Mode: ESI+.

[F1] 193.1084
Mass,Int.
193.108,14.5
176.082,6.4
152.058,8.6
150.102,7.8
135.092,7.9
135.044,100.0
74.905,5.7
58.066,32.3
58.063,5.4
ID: Ion formula probably C9H13N4O+. Another ion of the same compound would help confirm this. It comes off at 11.9 min.

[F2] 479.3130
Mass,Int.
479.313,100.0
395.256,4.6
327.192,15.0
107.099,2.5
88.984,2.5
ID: Ion formula probably C29H44NaO4+. Estimated probability 0.55. It comes off at 7.3 min.
Annotated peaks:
  479.313 C29H44NaO4+ precursor
  395.256 C24H36NaO3+ (C5H8O lost)
  327.192 C19H28NaO3+
  88.984 H2NaO4+

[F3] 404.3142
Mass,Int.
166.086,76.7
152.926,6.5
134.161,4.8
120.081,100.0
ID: [M+H]+ of C25H41NO3; probably Phe-C16:0, CCCCCCCCCCCCCCCC(=O)NC(Cc1ccccc1)C(=O)O or a near isomer. Class: Carboxylic acids and derivatives. Estimated probability 0.78. It comes off at 8.1 min.
Possible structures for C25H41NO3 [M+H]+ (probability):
  Phe-C16:0, CCCCCCCCCCCCCCCC(=O)NC(Cc1ccccc1)C(=O)O 46%
  something else 54%
Annotated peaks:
  166.086 C9H12NO2+
  120.081 C8H10N+

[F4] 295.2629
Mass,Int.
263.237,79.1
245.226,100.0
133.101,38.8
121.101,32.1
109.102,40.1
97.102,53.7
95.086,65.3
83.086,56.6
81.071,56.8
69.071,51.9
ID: A weak lead: FA 18:1;O methyl ester, C19H36O3, [M+H-H2O]+. Estimated probability 0.66. It comes off at 7.6 min.
Annotated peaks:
  263.237 C18H31O+ (CH4O lost)
  245.226 C18H29+ (CH6O2 lost)
  133.101 C10H13+
  121.101 C9H13+
  109.102 C8H13+
  97.102 C7H13+
  95.086 C7H11+
  83.086 C6H11+
  81.071 C6H9+
  69.071 C5H9+

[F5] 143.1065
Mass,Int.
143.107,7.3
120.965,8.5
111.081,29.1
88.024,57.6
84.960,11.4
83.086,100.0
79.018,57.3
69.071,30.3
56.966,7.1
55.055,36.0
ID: Ion formula probably C8H15O2+. The call may need more than this one scan. Estimated probability 0.82. It comes off at 7.5 min.
Annotated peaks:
  143.107 C8H15O2+ precursor
  111.081 C7H11O+ (CH4O lost)
  83.086 C6H11+ (C2H4O2 lost)
  69.071 C5H9+ (C3H6O2 lost)
  55.055 C4H7+ (C4H8O2 lost)

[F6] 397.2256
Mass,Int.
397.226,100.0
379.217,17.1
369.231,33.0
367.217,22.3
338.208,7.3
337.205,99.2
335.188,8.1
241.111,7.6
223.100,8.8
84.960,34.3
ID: Precursor loses H2O to 379.217, CO to 369.231, CH2O to 367.217, C2H4O2 to 337.205. It comes off at 7.5 min.

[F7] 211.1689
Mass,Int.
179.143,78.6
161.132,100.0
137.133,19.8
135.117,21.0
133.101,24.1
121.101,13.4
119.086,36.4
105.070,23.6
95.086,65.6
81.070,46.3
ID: A weak lead: FA 12:2 methyl ester, C13H22O2, [M+H]+. Estimated probability 0.53. It comes off at 7.6 min.
Annotated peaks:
  179.143 C12H19O+ (CH4O lost)
  161.132 C12H17+ (CH6O2 lost)
  137.133 C10H17+ (C3H6O2 lost)
  135.117 C10H15+ (C3H8O2 lost)
  133.101 C10H13+ (C3H10O2 lost)
  121.101 C9H13+ (C4H10O2 lost)
  105.070 C8H9+
  95.086 C7H11+
  81.070 C6H9+

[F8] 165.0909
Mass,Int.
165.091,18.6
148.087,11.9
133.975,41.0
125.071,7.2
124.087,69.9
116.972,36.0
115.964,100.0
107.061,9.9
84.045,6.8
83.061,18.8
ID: Ion formula probably C10H13O2+. The call may need more than this one scan. Much of the strong signal is not assigned to this ion. It comes off at 9.3 min.

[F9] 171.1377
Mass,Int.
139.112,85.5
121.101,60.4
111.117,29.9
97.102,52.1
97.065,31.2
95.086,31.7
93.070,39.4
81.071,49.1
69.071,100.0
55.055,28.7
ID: A weak lead: FA 9:1 methyl ester, C10H18O2, [M+H]+. Estimated probability 0.52. It comes off at 7.5 min.
Annotated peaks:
  139.112 C9H15O+ (CH4O lost)
  121.101 C9H13+ (CH6O2 lost)
  111.117 C8H15+ (C2H4O2 lost)
  97.102 C7H13+ (C3H6O2 lost)
  97.065 C6H9O+ (C4H10O lost)
  95.086 C7H11+ (C3H8O2 lost)
  93.070 C7H9+ (C3H10O2 lost)
  81.071 C6H9+ (C4H10O2 lost)
  69.071 C5H9+
  55.055 C4H7+

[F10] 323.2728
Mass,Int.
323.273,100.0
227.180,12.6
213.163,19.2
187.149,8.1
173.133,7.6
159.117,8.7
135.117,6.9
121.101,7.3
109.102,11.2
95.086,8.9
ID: The ion is C24H35+. Estimated probability 0.94. It comes off at 7.9 min.
Annotated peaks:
  323.273 C24H35+ precursor
  227.180 C17H23+ (C7H12 lost)
  187.149 C14H19+
  173.133 C13H17+
  159.117 C12H15+
  135.117 C10H15+
  121.101 C9H13+
  109.102 C8H13+
  95.086 C7H11+

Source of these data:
Organism or sample type: Rattus norvegicus
MS platform: Q Exactive
Preparation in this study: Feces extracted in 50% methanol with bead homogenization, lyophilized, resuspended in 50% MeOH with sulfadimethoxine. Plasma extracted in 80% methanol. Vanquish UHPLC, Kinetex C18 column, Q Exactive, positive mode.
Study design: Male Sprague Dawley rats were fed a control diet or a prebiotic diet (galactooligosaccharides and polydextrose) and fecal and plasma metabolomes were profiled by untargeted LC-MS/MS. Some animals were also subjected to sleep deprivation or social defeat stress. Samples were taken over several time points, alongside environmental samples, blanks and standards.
Sample: time: time point 1; method: C18 reverse phase, positive mode, Q Exactive; treatment: prebiotic diet (GOS and polydextrose); extract: methanol-water methanol-water (1:1); strain: Sprague Dawley; latitude and longitude as deposited: 42.06 N, 87.67 W; material: feces
Data set: ONR Primary - Stool and Plasma
Keywords: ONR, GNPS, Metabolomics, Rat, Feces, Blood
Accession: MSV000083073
